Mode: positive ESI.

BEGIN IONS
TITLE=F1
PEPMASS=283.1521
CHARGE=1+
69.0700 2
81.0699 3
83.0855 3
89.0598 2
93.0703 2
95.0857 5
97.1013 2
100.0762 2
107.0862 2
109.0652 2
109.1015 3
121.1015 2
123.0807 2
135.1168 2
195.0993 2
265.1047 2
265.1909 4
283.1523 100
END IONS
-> By mass alone: 135.1168 C10H15+, 109.1015 C8H13+, 107.0862 C8H11+, 100.0762 C5H10NO+, 97.1013 C7H13+, 95.0857 C7H11+, 93.0703 C7H9+, 89.0598 C4H9O2+, 83.0855 C6H11+, 81.0699 C6H9+, 69.0700 C5H9+. Formula: undetermined. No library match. It comes off at 3.2 min.

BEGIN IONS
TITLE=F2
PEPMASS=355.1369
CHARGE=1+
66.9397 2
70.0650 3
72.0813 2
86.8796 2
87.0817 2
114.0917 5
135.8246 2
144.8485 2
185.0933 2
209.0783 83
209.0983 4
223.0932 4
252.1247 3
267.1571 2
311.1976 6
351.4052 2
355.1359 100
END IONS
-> Ion formula probably C15H24NaO8+. It comes off at 3.1 min.
Assigned peaks: 209.0783 C9H14NaO4+; 355.1359 precursor

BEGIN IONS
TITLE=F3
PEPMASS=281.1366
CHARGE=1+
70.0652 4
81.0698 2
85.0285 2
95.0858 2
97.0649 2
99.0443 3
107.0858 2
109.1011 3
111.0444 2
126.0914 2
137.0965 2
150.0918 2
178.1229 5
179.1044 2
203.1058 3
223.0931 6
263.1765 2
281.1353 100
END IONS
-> By mass alone: 150.0918 C9H12NO+, 126.0914 C7H12NO+, 111.0444 C6H7O2+, 109.1011 C8H13+, 107.0858 C8H11+, 99.0443 C5H7O2+, 97.0649 C6H9O+, 95.0858 C7H11+, 85.0285 C4H5O2+, 81.0698 C6H9+, 70.0652 C4H8N+. Formula: undetermined. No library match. It comes off at 3.7 min.

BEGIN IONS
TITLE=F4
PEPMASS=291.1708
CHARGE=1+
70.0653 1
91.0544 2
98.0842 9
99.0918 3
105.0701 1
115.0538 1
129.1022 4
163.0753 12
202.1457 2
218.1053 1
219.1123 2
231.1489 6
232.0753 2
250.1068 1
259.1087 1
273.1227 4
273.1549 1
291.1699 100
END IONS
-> Ion formula probably C16H23N2O3+. It comes off at 3.0 min.
Assigned peaks: 70.0653 C4H8N+; 91.0544 C7H7+; 99.0918 C5H11N2+; 105.0701 C8H9+; 115.0538 C9H7+; 129.1022 C6H13N2O+; 163.0753 C10H11O2+; 202.1457 C13H18N2+•; 219.1123 C12H15N2O2+ loss of C4H8O; 231.1489 C14H19N2O+ loss of C2H4O2; 291.1699 precursor

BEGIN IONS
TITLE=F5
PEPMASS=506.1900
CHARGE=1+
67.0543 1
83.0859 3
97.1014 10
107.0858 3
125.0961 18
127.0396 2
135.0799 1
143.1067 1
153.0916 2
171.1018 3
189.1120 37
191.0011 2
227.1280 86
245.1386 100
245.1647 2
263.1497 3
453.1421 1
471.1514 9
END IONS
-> Tentatively the lipid SQMG 9:1;O2 (C18H32O13S, [M+NH4]+). It comes off at 3.6 min.
Assigned peaks: 97.1014 C7H13+; 189.1120 C9H17O4+; 227.1280 C12H19O4+; 245.1386 C12H21O5+

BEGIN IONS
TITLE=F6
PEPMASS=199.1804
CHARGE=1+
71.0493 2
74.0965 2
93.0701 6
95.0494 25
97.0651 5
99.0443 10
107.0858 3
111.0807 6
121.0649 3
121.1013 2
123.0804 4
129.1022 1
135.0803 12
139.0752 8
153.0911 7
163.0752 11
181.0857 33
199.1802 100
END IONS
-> Ion formula probably C11H23N2O+. The call may need more than this one scan. It comes off at 3.5 min.

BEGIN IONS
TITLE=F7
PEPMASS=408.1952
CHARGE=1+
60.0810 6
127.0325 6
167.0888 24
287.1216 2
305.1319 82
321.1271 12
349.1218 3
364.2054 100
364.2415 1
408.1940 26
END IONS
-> Ion formula probably C20H30N3O4S+. It comes off at 3.5 min.
Assigned peaks: 60.0810 C3H10N+; 127.0325 C5H7N2S+; 167.0888 C10H15S+; 305.1319 C16H21N2O2S+; 321.1271 C16H21N2O3S+ loss of C4H9NO; 364.2054 C19H30N3O2S+ loss of CO2; 408.1940 precursor

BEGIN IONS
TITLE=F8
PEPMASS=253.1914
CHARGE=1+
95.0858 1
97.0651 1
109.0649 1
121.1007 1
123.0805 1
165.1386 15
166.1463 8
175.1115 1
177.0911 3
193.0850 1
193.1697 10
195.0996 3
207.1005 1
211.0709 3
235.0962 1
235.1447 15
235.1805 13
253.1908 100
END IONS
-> Ion formula probably C14H25N2O2+. It comes off at 3.7 min.
Assigned peaks: 95.0858 C7H11+; 97.0651 C6H9O+; 109.0649 C7H9O+; 165.1386 C10H17N2+ loss of C4H8O2; 175.1115 C12H15O+ loss of C2H10N2O; 193.1697 C12H21N2+ loss of C2H4O2; 235.1805 C14H23N2O+ loss of H2O; 253.1908 precursor

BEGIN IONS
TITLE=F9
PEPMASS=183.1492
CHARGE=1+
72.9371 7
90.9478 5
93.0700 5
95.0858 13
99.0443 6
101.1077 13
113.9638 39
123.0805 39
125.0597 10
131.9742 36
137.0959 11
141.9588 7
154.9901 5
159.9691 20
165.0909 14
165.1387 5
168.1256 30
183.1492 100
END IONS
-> Neutral losses: H2O to 165.1387. By mass alone: 165.1387 C10H17N2+, 101.1077 C5H13N2+, 95.0858 C7H11+, 93.0700 C7H9+. Formula: undetermined. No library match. It comes off at 3.7 min.

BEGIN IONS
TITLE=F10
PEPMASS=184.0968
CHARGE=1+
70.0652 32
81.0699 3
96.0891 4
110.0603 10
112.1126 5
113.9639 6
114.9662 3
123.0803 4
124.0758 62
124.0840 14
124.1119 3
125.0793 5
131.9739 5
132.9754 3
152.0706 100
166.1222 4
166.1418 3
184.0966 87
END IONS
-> Likely formula C9H13NO3 ([M+H]+, ion C9H14NO3+). It comes off at 3.4 min.
Assigned peaks: 70.0652 C4H8N+; 110.0603 C6H8NO+ loss of C3H6O2; 112.1126 C7H14N+ loss of C2O3; 124.0758 C7H10NO+ loss of C2H4O2; 152.0706 C8H10NO2+ loss of CH4O; 184.0966 precursor

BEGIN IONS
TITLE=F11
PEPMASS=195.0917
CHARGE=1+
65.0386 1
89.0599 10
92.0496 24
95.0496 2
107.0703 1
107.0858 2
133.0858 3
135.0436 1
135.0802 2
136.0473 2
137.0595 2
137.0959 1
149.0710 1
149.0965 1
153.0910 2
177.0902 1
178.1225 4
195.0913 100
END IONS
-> Ion formula probably C13H11N2+. It comes off at 3.4 min.
Assigned peaks: 65.0386 C5H5+; 92.0496 C6H6N+; 195.0913 precursor

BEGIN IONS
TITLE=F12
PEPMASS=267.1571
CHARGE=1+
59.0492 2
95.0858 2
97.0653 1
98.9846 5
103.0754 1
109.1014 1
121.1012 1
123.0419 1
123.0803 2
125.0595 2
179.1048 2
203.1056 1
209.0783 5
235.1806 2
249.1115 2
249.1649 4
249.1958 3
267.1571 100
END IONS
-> By mass alone: 109.1014 C8H13+, 103.0754 C5H11O2+, 97.0653 C6H9O+, 95.0858 C7H11+, 59.0492 C3H7O+. Formula: undetermined. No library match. It comes off at 3.7 min.

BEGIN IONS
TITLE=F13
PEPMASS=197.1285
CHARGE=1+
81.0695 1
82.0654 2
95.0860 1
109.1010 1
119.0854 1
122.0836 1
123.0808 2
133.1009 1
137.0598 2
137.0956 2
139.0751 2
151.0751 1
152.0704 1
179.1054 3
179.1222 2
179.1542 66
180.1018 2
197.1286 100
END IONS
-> Ion formula probably C10H17N2O2+. It comes off at 3.1 min.

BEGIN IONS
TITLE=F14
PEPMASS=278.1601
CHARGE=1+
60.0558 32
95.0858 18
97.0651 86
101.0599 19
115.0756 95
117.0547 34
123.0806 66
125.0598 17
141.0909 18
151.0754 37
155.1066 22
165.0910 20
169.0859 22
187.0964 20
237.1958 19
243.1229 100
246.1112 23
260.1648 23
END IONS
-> Likely formula C12H20O6 ([M+NH4]+, ion C12H24NO6+). It comes off at 3.5 min.
Assigned peaks: 95.0858 C7H11+; 97.0651 C6H9O+; 101.0599 C5H9O2+; 115.0756 C6H11O2+; 117.0547 C5H9O3+; 125.0598 C7H9O2+; 141.0909 C8H13O2+; 151.0754 C9H11O2+; 155.1066 C9H15O2+; 165.0910 C10H13O2+; 169.0859 C9H13O3+; 187.0964 C9H15O4+ loss of C3H9NO2; 243.1229 C12H19O5+ loss of H2O + NH3

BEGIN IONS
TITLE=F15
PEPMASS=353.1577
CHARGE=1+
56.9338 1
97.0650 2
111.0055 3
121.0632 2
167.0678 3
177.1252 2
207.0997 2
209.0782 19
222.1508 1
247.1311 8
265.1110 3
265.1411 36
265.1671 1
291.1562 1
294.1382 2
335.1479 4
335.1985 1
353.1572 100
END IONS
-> Likely formula C16H26O7 ([M+Na]+, ion C16H26NaO7+). It comes off at 3.8 min.
Assigned peaks: 97.0650 C6H9O+; 111.0055 C3H4NaO3+; 121.0632 C6H10NaO+; 167.0678 C7H12NaO3+; 177.1252 C10H18NaO+; 207.0997 C10H16NaO3+; 209.0782 C9H14NaO4+; 247.1311 C13H20NaO3+; 265.1411 C13H22NaO4+ loss of C3H4O3; 335.1479 C16H24NaO6+ loss of H2O; 353.1572 precursor

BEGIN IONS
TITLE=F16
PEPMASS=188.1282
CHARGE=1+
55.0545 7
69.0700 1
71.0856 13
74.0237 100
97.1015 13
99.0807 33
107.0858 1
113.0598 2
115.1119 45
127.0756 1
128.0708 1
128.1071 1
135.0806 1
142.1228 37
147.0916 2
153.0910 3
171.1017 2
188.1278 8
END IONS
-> Tentatively 2-amino-4-oxononanoic acid, CCCCCC(=O)CC(N)C(=O)O (C9H17NO3, [M+H]+). Likely class: Carboxylic acids and derivatives. It comes off at 3.0 min.
Chance of each structure for C9H17NO3 [M+H]+: 70% 2-amino-4-oxononanoic acid, CCCCCC(=O)CC(N)C(=O)O; 30% none of these
Assigned peaks: 55.0545 C4H7+; 71.0856 C5H11+; 74.0237 C2H4NO2+; 97.1015 C7H13+ loss of C2H5NO3; 99.0807 C6H11O+ loss of C3H7NO2; 115.1119 C7H15O+ loss of C2H3NO2; 142.1228 C8H16NO+ loss of CH2O2; 188.1278 precursor

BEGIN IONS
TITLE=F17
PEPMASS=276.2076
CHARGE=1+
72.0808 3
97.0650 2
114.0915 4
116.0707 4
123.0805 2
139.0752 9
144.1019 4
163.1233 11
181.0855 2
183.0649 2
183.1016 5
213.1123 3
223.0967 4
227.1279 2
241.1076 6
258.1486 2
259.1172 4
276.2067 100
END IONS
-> By mass alone: 163.1233 C10H15N2+, 114.0915 C6H12NO+, 97.0650 C6H9O+, 72.0808 C4H10N+. Formula: undetermined. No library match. It comes off at 3.2 min.

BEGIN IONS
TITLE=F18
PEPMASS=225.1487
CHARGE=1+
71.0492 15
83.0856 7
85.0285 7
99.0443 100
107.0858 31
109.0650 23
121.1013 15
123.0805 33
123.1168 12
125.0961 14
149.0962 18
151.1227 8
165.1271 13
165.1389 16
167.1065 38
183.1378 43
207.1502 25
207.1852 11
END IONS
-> Likely formula C13H20O3 ([M+H]+, ion C13H21O3+). It comes off at 3.4 min.
Assigned peaks: 71.0492 C4H7O+; 83.0856 C6H11+; 85.0285 C4H5O2+; 99.0443 C5H7O2+; 107.0858 C8H11+; 109.0650 C7H9O+; 123.1168 C9H15+; 149.0962 C10H13O+ loss of C3H8O2; 165.1271 C11H17O+ loss of C2H4O2; 167.1065 C10H15O2+ loss of C3H6O; 183.1378 C11H19O2+ loss of C2H2O

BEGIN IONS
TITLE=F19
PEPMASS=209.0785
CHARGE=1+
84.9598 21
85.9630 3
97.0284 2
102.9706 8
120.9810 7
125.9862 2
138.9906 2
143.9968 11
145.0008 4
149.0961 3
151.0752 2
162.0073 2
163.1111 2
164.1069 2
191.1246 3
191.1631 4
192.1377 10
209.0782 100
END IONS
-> Ion formula probably C9H14NaO4+. Possibly formed in the source. It comes off at 3.3 min.

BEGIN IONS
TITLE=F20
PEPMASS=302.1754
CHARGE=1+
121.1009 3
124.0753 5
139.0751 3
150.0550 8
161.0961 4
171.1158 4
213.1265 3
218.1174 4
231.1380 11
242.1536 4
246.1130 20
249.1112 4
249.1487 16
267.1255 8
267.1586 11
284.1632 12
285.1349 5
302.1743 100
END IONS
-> Likely formula C18H23NO3 ([M+H]+, ion C18H24NO3+). It comes off at 3.5 min.
Assigned peaks: 124.0753 C7H10NO+; 139.0751 C8H11O2+; 150.0550 C8H8NO2+; 161.0961 C11H13O+; 218.1174 C13H16NO2+ loss of C5H8O; 231.1380 C15H19O2+ loss of C3H5NO; 242.1536 C16H20NO+ loss of C2H4O2; 246.1130 C14H16NO3+ loss of C4H8; 249.1487 C15H21O3+ loss of C3H3N; 302.1743 precursor

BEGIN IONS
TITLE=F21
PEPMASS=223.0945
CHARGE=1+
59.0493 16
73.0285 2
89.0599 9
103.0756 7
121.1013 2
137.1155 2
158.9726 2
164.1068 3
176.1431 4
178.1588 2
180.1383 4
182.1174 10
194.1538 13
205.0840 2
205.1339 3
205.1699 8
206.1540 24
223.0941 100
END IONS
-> The ion is C10H16NaO4+. This ion alone may not settle the call. It comes off at 3.0 min.

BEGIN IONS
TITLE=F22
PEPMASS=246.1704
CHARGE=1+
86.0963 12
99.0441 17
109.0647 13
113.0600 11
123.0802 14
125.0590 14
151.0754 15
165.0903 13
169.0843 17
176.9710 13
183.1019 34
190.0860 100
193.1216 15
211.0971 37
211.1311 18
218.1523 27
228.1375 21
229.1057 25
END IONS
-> Ion formula probably C12H24NO4+. It comes off at 3.0 min.

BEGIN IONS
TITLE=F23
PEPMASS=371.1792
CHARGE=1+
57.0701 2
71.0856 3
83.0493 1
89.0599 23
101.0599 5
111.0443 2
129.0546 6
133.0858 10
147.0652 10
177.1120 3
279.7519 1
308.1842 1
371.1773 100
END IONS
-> By mass alone: 133.0858 C6H13O3+, 129.0546 C6H9O3+, 111.0443 C6H7O2+, 101.0599 C5H9O2+, 89.0599 C4H9O2+, 83.0493 C5H7O+, 71.0856 C5H11+, 57.0701 C4H9+. Formula: undetermined. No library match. It comes off at 3.3 min.

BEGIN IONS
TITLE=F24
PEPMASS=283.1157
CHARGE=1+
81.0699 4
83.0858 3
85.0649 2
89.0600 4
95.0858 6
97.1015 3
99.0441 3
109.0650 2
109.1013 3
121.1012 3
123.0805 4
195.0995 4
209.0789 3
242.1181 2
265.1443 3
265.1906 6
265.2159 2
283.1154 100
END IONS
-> By mass alone: 109.1013 C8H13+, 109.0650 C7H9O+, 99.0441 C5H7O2+, 97.1015 C7H13+, 95.0858 C7H11+, 89.0600 C4H9O2+, 85.0649 C5H9O+, 83.0858 C6H11+, 81.0699 C6H9+. Formula: undetermined. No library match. It comes off at 3.3 min.

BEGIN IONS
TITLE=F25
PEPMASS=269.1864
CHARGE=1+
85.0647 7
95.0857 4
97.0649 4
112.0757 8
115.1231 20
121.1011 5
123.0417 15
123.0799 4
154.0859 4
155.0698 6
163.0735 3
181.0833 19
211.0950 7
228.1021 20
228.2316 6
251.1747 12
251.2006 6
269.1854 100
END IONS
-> Ion formula probably C14H25N2O3+. It comes off at 3.3 min.
Assigned peaks: 85.0647 C5H9O+; 95.0857 C7H11+; 97.0649 C6H9O+; 112.0757 C6H10NO+; 115.1231 C6H15N2+; 154.0859 C8H12NO2+; 155.0698 C8H11O3+; 251.1747 C14H23N2O2+ loss of H2O; 269.1854 precursor

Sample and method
Listed for the study as a whole: environmental samples, Synechococcus
Mass spectrometer: Q Exactive
Method: positive mode, Q Exactive, MS2 DDA
Material: Synechococcus algae extract only
Dataset: DOM LCMS Interlab Ring Trial - Lab 2
Keywords: Interlab DOM LCMS ring trial
